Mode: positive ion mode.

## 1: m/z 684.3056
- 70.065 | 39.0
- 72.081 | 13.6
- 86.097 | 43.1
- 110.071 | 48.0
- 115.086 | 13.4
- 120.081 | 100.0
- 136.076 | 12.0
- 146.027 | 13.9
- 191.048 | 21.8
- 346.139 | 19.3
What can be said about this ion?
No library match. Formula: undetermined. Fragments with one fitting formula: 120.081 C8H10N+, 115.086 C5H11N2O+, 86.097 C5H12N+, 72.081 C4H10N+, 70.065 C4H8N+. Possible markers: 120.081 (phenylalanine immonium), 86.097 (leucine or isoleucine immonium), 70.065 (proline immonium). Observed at 2.6 min.

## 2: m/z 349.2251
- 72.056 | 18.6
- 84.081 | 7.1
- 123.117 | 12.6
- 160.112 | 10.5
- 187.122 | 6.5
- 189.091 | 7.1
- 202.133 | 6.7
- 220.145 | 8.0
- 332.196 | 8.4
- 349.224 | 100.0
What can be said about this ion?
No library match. Ranked ion formulas (unconfirmed): C18H29N4O3+ 0.66; C15H33N4O3S+ 0.11. The first would be C18H28N4O3 as [M+H]+. If C18H29N4O3+: peaks explained: 332.196 C18H26N3O3+, 220.145 C12H18N3O+, 202.133 C12H16N3+, 189.091 C12H13O2+, 187.122 C12H15N2+, 160.112 C11H14N+, 123.117 C9H15+, 84.081 C5H10N+. Observed at 2.6 min.

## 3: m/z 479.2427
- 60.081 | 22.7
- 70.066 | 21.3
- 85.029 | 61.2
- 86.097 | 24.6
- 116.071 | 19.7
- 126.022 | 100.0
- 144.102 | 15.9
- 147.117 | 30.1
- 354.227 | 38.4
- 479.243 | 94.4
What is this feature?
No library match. Ranked ion formulas (unconfirmed): C21H39N2O8S+ 0.10. Fragments with one fitting formula: 147.117 C11H15+, 116.071 C5H10NO2+, 86.097 C5H12N+, 85.029 C4H5O2+, 70.066 C4H8N+, 60.081 C3H10N+. Possible markers: 86.097 (leucine or isoleucine immonium), 85.029 (the acylcarnitine marker), 70.066 (proline immonium). Observed at 2.6 min.

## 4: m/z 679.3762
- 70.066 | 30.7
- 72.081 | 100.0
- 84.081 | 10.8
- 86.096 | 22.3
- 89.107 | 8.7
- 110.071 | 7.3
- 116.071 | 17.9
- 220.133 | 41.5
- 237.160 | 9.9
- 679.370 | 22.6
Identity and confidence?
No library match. Formula: undetermined. Fragments with one fitting formula: 116.071 C5H10NO2+, 89.107 C4H13N2+, 86.096 C5H12N+, 84.081 C5H10N+, 72.081 C4H10N+, 70.066 C4H8N+. Possible markers: 86.096 (leucine or isoleucine immonium), 70.066 (proline immonium). Observed at 2.8 min.

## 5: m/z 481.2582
- 85.029 | 79.4 C4H5O2+
- 110.071 | 54.2
- 126.022 | 100.0 C2H8NO3S+
- 148.076 | 54.5 C9H10NO+
- 156.077 | 32.6
- 180.102 | 37.2 C10H14NO2+
- 231.159 | 34.3 C12H23O4+
- 337.253 | 30.6 C16H37N2O3S+
- 356.244 | 52.4 C19H34NO5+
- 481.258 | 98.1 precursor
Identity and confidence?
Ion C21H41N2O8S+, likely [M+H]+ of C21H40N2O8S; structure open. Observed at 2.8 min.
Structure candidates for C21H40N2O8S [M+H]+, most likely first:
C[N+](C)(C)CC(CC(=O)[O-])OC(=O)CCCCCCCCCCC(=O)NCCS(=O)(=O)O (in silico) (21%)
not listed (79%)

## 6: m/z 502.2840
- 59.061 | 48.1
- 84.081 | 19.5 C5H10N+
- 86.097 | 17.0 C5H12N+
- 107.049 | 22.6 C7H7O+
- 126.022 | 100.0 C2H8NO3S+
- 140.068 | 25.4
- 149.060 | 14.7 C9H9O2+
- 323.237 | 21.1 C23H31O+
- 386.186 | 49.5
- 466.261 | 18.6 C25H40NO5S+ (2 H2O lost)
Identity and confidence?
Ion C25H44NO7S+, likely [M+H]+ of C25H43NO7S; structure open. Observed at 2.9 min.
Structure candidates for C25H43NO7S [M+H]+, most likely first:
CC(CC(=O)NCCS(=O)(=O)O)C1CCC2C3C(O)C(O)C4CC(O)CCC4(C)C3CCC12C (in silico) (10%)
not listed (90%)

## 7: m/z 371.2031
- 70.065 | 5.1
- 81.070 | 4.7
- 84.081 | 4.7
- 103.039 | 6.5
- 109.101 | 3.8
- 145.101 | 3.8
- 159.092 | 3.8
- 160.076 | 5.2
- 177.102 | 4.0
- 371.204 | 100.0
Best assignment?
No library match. Ranked ion formulas (unconfirmed): C14H31N2O9+ 0.24. Fragments with one fitting formula: 159.092 C10H11N2+, 145.101 C11H13+, 109.101 C8H13+, 103.039 C4H7O3+, 84.081 C5H10N+, 81.070 C6H9+, 70.065 C4H8N+. Possible markers: 159.092 (tryptophan immonium), 84.081 (lysine or pipecolate immonium), 70.065 (proline immonium). Observed at 2.9 min.

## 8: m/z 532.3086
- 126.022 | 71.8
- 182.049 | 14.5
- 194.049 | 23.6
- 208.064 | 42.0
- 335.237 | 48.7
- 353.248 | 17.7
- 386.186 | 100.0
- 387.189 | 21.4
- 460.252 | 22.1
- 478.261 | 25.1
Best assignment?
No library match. Formula: undetermined. Observed at 2.9 min.

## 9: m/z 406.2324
- 81.070 | 11.5 C6H9+
- 84.081 | 12.6 C5H10N+
- 86.097 | 39.6 C5H12N+
- 95.086 | 14.3 C7H11+
- 109.101 | 12.1 C8H13+
- 112.112 | 26.8 C7H14N+
- 169.134 | 41.5 C9H17N2O+
- 213.160 | 100.0 C11H21N2O2+
- 241.155 | 21.2 C12H21N2O3+
- 353.250 | 11.4
Best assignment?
Ion C21H32N3O5+, likely [M+H]+ of C21H31N3O5; structure open. Observed at 3.0 min.

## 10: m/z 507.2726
- 60.081 | 29.3 C3H10N+
- 85.029 | 51.4 C4H5O2+
- 119.086 | 22.0 C9H11+
- 126.022 | 62.9 C2H8NO3S+
- 175.148 | 22.0 C13H19+
- 185.133 | 22.1 C14H17+
- 203.143 | 24.3 C14H19O+
- 221.154 | 40.7 C14H21O2+
- 382.259 | 49.8 C21H36NO5+
- 507.273 | 100.0 precursor
What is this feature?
Ion C23H43N2O8S+, likely [M+H]+ of C23H42N2O8S; structure open. Observed at 3.1 min.
Structure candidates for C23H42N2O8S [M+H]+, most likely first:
C[N+](C)(C)CC(CC(=O)[O-])OC(=O)CCCCCCCC=CCCCC(=O)NCCS(=O)(=O)O (in silico) (11%)
not listed (89%)

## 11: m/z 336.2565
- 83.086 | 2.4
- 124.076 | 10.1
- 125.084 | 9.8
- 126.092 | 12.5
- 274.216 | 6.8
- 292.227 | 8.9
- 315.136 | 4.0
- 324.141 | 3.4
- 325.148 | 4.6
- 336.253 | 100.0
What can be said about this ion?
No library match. Formula: undetermined. Fragments with one fitting formula: 83.086 C6H11+. Observed at 3.3 min.

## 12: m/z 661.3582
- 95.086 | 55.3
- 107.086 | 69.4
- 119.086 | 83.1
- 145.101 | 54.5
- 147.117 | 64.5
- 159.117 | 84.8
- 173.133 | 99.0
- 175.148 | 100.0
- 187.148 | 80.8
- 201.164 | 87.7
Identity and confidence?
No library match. Formula: undetermined. Fragments with one fitting formula: 173.133 C13H17+, 159.117 C12H15+, 147.117 C11H15+, 145.101 C11H13+, 119.086 C9H11+, 107.086 C8H11+, 95.086 C7H11+. Observed at 3.5 min.

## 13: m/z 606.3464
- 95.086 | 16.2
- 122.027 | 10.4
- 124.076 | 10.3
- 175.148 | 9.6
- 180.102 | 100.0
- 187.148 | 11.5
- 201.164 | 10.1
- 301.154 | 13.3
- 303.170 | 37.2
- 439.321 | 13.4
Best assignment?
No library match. Formula: undetermined. Fragments with one fitting formula: 95.086 C7H11+. Observed at 3.6 min.

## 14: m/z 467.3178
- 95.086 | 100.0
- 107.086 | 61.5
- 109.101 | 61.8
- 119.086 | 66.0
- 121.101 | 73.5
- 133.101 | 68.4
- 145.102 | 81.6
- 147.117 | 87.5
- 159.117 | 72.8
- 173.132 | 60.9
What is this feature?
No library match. Formula: undetermined. Fragments with one fitting formula: 159.117 C12H15+, 147.117 C11H15+, 145.102 C11H13+, 119.086 C9H11+, 109.101 C8H13+, 107.086 C8H11+, 95.086 C7H11+. Observed at 3.6 min.

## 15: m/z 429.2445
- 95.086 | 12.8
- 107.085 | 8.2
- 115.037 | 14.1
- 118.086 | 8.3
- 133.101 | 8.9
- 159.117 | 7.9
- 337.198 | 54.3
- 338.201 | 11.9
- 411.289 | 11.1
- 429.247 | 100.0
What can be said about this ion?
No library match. Formula: undetermined. Fragments with one fitting formula: 159.117 C12H15+, 118.086 C5H12NO2+, 107.085 C8H11+, 95.086 C7H11+. Observed at 3.6 min.

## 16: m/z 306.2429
- 69.070 | 2.5 C5H9+
- 80.050 | 24.6 C5H6N+
- 83.086 | 1.5 C6H11+
- 95.086 | 1.9 C7H11+
- 144.081 | 2.0 C10H10N+
- 147.044 | 17.2 C9H7O2+
- 215.119 | 1.5
- 224.125 | 2.4
- 233.130 | 2.7
- 306.242 | 100.0 precursor
Which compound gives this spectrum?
Tentative composition C19H32NO2+. Observed at 3.8 min.
Structure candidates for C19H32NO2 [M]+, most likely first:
14-pyridin-1-ium-1-yltetradecanoic acid, O=C(O)CCCCCCCCCCCCC[n+]1ccccc1 (46%)
not listed (54%)

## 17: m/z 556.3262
- 81.070 | 44.2 C6H9+
- 95.086 | 49.9 C7H11+
- 109.101 | 47.6 C8H13+
- 119.086 | 37.7 C9H11+
- 126.022 | 100.0 C2H8NO3S+
- 145.101 | 39.5 C11H13+
- 377.285 | 46.0
- 457.329 | 98.0 C29H45O4+ (H5NO3S lost)
- 502.299 | 37.5 C29H44NO4S+ (3 H2O lost)
- 520.311 | 41.1 C29H46NO5S+ (2 H2O lost)
Best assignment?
Ion C29H50NO7S+, likely [M+H]+ of C29H49NO7S; structure open. Class: Steroids and steroid derivatives. Observed at 3.8 min.

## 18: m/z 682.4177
- 95.086 | 62.0 C7H11+
- 109.101 | 66.7 C8H13+
- 161.133 | 48.1 C12H17+
- 175.148 | 46.7 C13H19+
- 187.148 | 53.2 C14H19+
- 189.164 | 77.4 C14H21+
- 201.164 | 63.6 C15H21+
- 207.175 | 55.1 C14H23O+
- 435.327 | 47.1
- 453.336 | 100.0 C30H45O3+
Which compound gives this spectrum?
[M+NH4]+ of C36H56O11; a weak lead is CC1(C)CCC2(C(=O)O)CCC3(C)C(=CCC4C5(C)CC(O)C(OC6OC(C(=O)O)C(O)C(O)C6O)C(C)(CO)C5CCC43C)C2C1 or something close to it. Observed at 4.0 min.

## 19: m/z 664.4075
- 95.086 | 8.3 C7H11+
- 109.101 | 6.5 C8H13+
- 121.101 | 8.5
- 141.018 | 6.2 C6H5O4+
- 145.101 | 5.9 C11H13+
- 161.133 | 6.2 C12H17+
- 187.148 | 7.1 C14H19+
- 435.326 | 16.0 C30H43O2+
- 471.347 | 100.0 C30H47O4+
- 472.351 | 34.2
Best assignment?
Tentative composition C36H58NO10+. Observed at 4.2 min.

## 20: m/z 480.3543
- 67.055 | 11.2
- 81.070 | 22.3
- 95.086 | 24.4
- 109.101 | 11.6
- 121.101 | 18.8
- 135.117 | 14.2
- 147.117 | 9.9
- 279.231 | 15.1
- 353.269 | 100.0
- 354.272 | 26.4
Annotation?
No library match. Formula: undetermined. Fragments with one fitting formula: 147.117 C11H15+, 135.117 C10H15+, 109.101 C8H13+, 95.086 C7H11+, 81.070 C6H9+, 67.055 C5H7+. Observed at 4.6 min.

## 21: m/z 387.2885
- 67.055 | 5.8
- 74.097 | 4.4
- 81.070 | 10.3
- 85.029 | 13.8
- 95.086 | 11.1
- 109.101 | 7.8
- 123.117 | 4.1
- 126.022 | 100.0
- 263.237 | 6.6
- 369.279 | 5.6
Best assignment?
Ion formula C25H39O3+; adduct and structure open. Some main peaks are unassigned, so the spectrum may be mixed. Observed at 4.6 min.

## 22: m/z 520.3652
- 60.081 | 23.2 C3H10N+
- 81.070 | 22.5 C6H9+
- 85.029 | 100.0 C4H5O2+
- 95.085 | 28.9 C7H11+
- 109.101 | 19.4 C8H13+
- 123.044 | 36.2 C7H7O2+
- 149.060 | 20.3 C9H9O2+
- 149.096 | 25.6 C10H13O+
- 163.075 | 33.5 C10H11O2+
- 520.363 | 82.3 precursor
Identity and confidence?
Ion C30H50NO6+, likely [M+H]+ of C30H49NO6; structure open. Observed at 4.8 min.
Structure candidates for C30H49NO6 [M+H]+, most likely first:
C[N+](C)(C)CC(CC(=O)[O-])OC(=O)CCCCCC=CCCCCCCCCCc1cc(O)cc(O)c1 (in silico) (18%)
not listed (82%)

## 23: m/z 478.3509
- 81.070 | 23.4 C6H9+
- 95.086 | 27.6 C7H11+
- 109.101 | 26.1 C8H13+
- 119.086 | 63.2 C9H11+
- 120.089 | 28.5
- 149.096 | 23.0 C10H13O+
- 151.075 | 62.8 C9H11O2+
- 191.107 | 95.0 C12H15O2+
- 437.194 | 100.0
- 438.197 | 24.1
Annotation?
Ion C28H48NO5+, likely [M+NH4]+ of C28H44O5; structure open. Class: Prenol lipids. Observed at 4.8 min.

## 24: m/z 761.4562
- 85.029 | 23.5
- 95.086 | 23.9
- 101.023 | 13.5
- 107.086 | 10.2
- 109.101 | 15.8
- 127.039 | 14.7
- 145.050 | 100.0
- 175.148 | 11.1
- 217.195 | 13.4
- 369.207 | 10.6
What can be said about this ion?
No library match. Formula: undetermined. Fragments with one fitting formula: 109.101 C8H13+, 107.086 C8H11+, 101.023 C4H5O3+, 95.086 C7H11+, 85.029 C4H5O2+. Observed at 4.9 min.

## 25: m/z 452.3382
- 59.061 | 36.6
- 60.045 | 17.8
- 61.040 | 14.5
- 81.070 | 16.9 C6H9+
- 95.086 | 17.6 C7H11+
- 109.101 | 17.5 C8H13+
- 135.117 | 13.7 C10H15+
- 140.068 | 18.6
- 357.279 | 100.0 C24H37O2+ (C2H9NO3 lost)
- 358.283 | 23.8
Which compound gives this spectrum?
Tentative composition C26H46NO5+. Observed at 4.9 min.
Structure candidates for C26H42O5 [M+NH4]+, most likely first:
CC(=O)OC1CC2CC(O)CCC2(C)C2CCC3(C)C(C(C)CCC(=O)O)CCC3C12 (20%)
CC(=O)OC1CCC2(C)C(CCC3C2CC(O)C2(C)C(C(C)CCC(=O)O)CCC32)C1 (12%)
CC(=O)OC1CCC2(C)C(C1)CC(O)C1C2CCC2(C)C(C(C)CCC(=O)O)CCC12 (8%)
CC(=O)OC1CCC2(C)C3CCC4(C)C(C(C)CCC(=O)O)CCC4C3CCC2(O)C1 (5%)
not listed (55%)

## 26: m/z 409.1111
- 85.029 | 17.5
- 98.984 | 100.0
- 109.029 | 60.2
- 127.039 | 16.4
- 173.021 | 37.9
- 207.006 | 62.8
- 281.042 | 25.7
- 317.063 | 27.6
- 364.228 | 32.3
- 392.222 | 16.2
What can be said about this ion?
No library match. Ranked ion formulas (unconfirmed): C17H22NaO10+ 0.11. Fragments with one fitting formula: 85.029 C4H5O2+. Observed at 5.1 min.

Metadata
Organism: Mus musculus
Acquired on: Q Exactive
Preparation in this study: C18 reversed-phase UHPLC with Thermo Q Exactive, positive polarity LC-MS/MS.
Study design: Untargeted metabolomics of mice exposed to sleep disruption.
Strain: C57BL/6N
Treatment: sleep disruption (group not specified)
Method: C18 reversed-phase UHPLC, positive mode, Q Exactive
Dataset: ONR MouseStudy
